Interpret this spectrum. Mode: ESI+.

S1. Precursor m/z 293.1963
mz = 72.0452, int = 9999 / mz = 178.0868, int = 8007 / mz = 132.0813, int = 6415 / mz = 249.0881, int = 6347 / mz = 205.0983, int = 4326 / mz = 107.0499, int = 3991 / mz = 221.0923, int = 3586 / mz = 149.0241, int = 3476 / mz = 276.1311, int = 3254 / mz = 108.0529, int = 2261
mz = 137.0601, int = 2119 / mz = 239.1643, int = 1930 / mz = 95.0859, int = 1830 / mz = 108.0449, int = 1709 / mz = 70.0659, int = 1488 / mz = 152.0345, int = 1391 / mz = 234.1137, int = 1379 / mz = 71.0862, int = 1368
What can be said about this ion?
Losses from the precursor: 3 H2O to 239.1643. By mass alone: 132.0813 C9H10N+, 108.0449 C6H6NO+, 72.0452 C3H6NO+, 71.0862 C5H11+, 70.0659 C4H8N+. No formula scored well. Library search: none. Retention 6.6 min.

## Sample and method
Organism or sample type: Cyrtopodium glutiniferum
Mass spectrometer: Q Exactive Plus
Study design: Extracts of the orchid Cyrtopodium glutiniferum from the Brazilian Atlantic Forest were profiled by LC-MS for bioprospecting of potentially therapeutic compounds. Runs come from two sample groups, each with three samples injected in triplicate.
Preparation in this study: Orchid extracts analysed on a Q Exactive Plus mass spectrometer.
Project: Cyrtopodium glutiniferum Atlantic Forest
